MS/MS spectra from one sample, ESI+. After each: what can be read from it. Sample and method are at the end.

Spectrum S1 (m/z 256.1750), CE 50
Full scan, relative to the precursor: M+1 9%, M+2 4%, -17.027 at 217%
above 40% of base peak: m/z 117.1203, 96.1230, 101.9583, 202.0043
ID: The ion is C10H26NO6+. Another ion of the same compound would help confirm this. Much of the strong signal is not assigned to this ion. tR 10.2 min.

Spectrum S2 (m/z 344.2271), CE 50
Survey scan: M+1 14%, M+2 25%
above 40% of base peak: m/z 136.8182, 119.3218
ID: Ion formula probably C14H34NO8+. A better scan would help confirm this. Much of the strong signal is not assigned to this ion. tR 10.2 min.

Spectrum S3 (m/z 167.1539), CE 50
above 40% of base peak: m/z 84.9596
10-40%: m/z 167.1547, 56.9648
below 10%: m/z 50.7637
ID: Likely inorganic or metal-containing ion. A better scan would help confirm this. The spectrum may be mixed. tR 10.2 min.

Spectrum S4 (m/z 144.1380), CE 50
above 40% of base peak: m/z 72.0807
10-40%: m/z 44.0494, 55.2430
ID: C8H18NO+; most likely C8H17NO as [M+H]+. No structure assigned. The spectrum may be mixed. tR 10.2 min.
Peaks: m/z 44.0494 C2H6N+ loss of C6H12O; m/z 72.0807 C4H10N+ loss of C4H8O

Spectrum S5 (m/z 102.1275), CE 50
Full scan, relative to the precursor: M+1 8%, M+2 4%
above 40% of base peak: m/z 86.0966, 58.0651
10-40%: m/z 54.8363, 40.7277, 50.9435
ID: C6H16N+; most likely C6H15N as [M+H]+. No structure assigned. Class: Organonitrogen compounds. tR 10.2 min.
Peaks: m/z 58.0651 C3H8N+ loss of C3H8; m/z 86.0966 C5H12N+ loss of CH4
Ranked candidates for C6H15N [M+H]+: 0.25 1,3-Dimethylbutylamine, CC(C)CC(C)N; 0.15 Triethylamine, CCN(CC)CC; 0.08 N,N-dimethylbutylamine, CCCCN(C)C; 0.52 none of these

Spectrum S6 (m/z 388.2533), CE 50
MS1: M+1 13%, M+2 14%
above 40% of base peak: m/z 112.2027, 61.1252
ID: Ion formula probably C16H38NO9+. A better scan would help confirm this. Much of the strong signal is not assigned to this ion. tR 10.2 min.

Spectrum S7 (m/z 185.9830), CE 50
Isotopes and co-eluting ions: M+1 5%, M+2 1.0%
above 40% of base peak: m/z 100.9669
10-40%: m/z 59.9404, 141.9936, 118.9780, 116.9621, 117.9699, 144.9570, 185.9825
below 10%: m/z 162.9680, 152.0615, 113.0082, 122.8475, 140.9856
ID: Likely inorganic or metal-containing ion. tR 10.2 min.

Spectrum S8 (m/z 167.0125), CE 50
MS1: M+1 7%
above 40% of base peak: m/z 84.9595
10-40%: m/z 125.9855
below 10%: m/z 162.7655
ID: Likely inorganic or metal-containing ion. A better scan would help confirm this. tR 10.2 min.

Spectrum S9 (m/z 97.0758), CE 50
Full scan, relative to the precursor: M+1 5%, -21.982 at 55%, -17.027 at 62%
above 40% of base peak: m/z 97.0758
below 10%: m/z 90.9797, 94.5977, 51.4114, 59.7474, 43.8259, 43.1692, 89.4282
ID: Ion formula probably C5H9N2+. A better scan would help confirm this. tR 10.2 min.

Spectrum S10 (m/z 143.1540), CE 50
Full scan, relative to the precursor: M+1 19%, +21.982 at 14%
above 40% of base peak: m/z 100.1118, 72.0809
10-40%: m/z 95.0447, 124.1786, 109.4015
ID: The ion is C8H19N2+. tR 10.2 min.
Peaks: m/z 72.0809 C4H10N+ loss of C4H9N; m/z 100.1118 C6H14N+ loss of C2H5N

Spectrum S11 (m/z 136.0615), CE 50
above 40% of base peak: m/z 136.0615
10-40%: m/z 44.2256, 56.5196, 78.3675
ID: The ion is C5H6N5+. A better scan would help confirm this. tR 10.2 min.

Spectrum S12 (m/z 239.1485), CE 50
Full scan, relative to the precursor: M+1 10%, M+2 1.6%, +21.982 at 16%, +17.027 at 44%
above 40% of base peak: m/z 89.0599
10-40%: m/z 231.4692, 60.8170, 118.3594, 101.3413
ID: The ion is C10H23O6+. A better scan would help confirm this. Much of the strong signal is not assigned to this ion. tR 10.2 min.

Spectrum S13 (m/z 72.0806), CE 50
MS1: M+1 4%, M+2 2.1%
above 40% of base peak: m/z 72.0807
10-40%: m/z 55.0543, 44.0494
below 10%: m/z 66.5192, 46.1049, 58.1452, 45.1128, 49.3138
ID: C4H10N+; most likely C4H9N as [M+H]+. No structure assigned. tR 10.2 min.
Peaks: m/z 44.0494 C2H6N+ loss of C2H4; m/z 55.0543 C4H7+ loss of NH3; m/z 72.0807 C4H10N+ precursor
Ranked candidates for C4H9N [M+H]+: 0.18 Pyrrolidine, C1CCNC1; 0.03 butan-1-imine, CCCC=N; 0.79 none of these

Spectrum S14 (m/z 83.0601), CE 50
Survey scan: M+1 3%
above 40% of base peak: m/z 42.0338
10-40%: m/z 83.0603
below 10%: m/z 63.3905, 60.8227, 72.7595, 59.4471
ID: The ion is C4H7N2+. A better scan would help confirm this. tR 10.2 min.
Peaks: m/z 42.0338 C2H4N+ loss of C2H3N; m/z 83.0603 C4H7N2+ precursor

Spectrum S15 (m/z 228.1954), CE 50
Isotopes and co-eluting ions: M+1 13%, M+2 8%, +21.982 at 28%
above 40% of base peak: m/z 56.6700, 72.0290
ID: The ion is C13H26NO2+. A better scan would help confirm this. Much of the strong signal is not assigned to this ion. tR 10.2 min.

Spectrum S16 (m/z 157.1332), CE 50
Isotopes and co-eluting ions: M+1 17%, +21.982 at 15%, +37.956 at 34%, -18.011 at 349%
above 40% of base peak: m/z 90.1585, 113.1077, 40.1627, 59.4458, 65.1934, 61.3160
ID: The ion is C8H17N2O+. A better scan would help confirm this. Much of the strong signal is not assigned to this ion. tR 10.2 min.

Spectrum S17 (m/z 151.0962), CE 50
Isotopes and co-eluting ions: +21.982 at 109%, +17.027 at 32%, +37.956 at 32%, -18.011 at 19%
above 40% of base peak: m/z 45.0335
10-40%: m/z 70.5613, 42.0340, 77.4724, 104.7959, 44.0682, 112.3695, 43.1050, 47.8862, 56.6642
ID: The ion is C6H15O4+. Much of the strong signal is not assigned to this ion. tR 10.2 min.

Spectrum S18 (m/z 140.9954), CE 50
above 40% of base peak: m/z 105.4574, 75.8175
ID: Likely inorganic or metal-containing ion. A better scan would help confirm this. The spectrum may be mixed. tR 10.2 min.

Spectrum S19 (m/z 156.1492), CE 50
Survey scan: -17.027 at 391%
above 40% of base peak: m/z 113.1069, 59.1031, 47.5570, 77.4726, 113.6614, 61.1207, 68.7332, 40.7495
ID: The ion is C8H18N3+. A better scan would help confirm this. Much of the strong signal is not assigned to this ion. tR 10.2 min.

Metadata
Acquired on: Thermo Orbitrap Exploris 240
Run type: blank
Title: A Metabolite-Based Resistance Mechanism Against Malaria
